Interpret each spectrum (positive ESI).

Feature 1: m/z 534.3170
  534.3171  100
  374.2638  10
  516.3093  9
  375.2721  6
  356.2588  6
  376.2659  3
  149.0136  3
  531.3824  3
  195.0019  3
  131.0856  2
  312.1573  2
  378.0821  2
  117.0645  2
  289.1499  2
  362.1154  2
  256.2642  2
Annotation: Ion formula C31H45NNaO5+; adduct and structure open. Another ion of the same compound would help confirm this. Observed at 544 s.

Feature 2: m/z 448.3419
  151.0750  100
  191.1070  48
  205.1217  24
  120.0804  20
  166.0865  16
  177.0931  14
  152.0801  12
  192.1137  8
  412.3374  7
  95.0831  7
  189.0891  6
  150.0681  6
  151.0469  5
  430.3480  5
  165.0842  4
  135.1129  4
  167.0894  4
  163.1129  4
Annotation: Low-mass fragments fit 166.0865 C9H12NO2+, 120.0804 C8H10N+. Possible markers: 120.0804 (phenylalanine immonium). Observed at 554 s.

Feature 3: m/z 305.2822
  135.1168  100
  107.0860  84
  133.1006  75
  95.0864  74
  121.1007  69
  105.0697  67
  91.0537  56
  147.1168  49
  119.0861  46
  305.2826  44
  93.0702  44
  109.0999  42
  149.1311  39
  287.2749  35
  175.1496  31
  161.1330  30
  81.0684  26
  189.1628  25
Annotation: A weak lead: FA 21:2, C21H38O2, [M+H-H2O]+. (p = 0.57). Observed at 558 s.
Fragment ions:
91.0537: C7H7+
93.0702: C7H9+
105.0697: C8H9+
107.0860: C8H11+
119.0861: C9H11+
121.1007: C9H13+
133.1006: C10H13+
135.1168: C10H15+
147.1168: C11H15+
161.1330: C12H17+
189.1628: C14H21+
305.2826: C21H37O+ (precursor)

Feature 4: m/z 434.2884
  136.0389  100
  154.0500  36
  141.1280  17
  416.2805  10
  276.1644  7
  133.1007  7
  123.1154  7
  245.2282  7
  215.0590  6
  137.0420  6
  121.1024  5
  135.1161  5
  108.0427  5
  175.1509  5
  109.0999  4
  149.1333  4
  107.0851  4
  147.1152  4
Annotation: Tentative composition C25H40NO5+. Another ion of the same compound would help confirm this. (p = 0.68). Observed at 566 s.
Fragment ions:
133.1007: C10H13+
135.1161: C10H15+
136.0389: C7H6NO2+
141.1280: C9H17O+
154.0500: C7H8NO3+
416.2805: C25H38NO4+ (loss of H2O)

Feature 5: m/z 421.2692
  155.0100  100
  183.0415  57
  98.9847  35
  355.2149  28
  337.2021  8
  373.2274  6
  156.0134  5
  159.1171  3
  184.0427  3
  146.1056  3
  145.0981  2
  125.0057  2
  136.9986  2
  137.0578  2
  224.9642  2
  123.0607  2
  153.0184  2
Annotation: Tentative composition C21H42O6P+. Another ion of the same compound would help confirm this. (p = 0.84). Observed at 566 s.
Fragment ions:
98.9847: H4O4P+
155.0100: C3H8O5P+
183.0415: C5H12O5P+

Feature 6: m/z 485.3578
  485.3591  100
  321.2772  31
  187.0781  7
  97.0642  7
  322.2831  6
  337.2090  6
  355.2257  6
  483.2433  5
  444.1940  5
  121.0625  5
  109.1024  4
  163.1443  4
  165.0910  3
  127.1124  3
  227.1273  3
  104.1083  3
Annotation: Tentative composition C29H50NaO4+. Another ion of the same compound would help confirm this. (p = 0.61). Observed at 568 s.
Fragment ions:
97.0642: C6H9O+
121.0625: C6H10NaO+
127.1124: C8H15O+
165.0910: C10H13O2+
227.1273: C12H19O4+
321.2772: C21H37O2+
485.3591: C29H50NaO4+ (precursor)

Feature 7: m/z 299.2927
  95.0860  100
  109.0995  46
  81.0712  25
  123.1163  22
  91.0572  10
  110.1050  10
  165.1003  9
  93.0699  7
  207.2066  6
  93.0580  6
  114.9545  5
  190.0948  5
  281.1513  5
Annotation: Tentative composition C19H39O2+. Another ion of the same compound would help confirm this. (p = 0.84). Observed at 595 s.
Fragment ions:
93.0699: C7H9+
95.0860: C7H11+
123.1163: C9H15+

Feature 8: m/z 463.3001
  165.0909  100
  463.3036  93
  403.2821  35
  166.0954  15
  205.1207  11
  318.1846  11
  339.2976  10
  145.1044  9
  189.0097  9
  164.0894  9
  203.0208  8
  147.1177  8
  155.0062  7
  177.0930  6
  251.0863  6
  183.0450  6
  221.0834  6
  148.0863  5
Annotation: Mass differences fit C2H4O2 to 403.2821. Low-mass fragments fit 148.0863 C8H10N3+. Observed at 601 s.

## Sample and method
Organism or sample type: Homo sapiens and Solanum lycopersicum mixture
MS platform: maXis
Sample metadata: material: mixture of human serum (NIST SRM 1950), human fecal extracts and tomato seedling extract; serum percent: 0; extract: 70/30 methanol/water, SPE Oasis HLB
Project: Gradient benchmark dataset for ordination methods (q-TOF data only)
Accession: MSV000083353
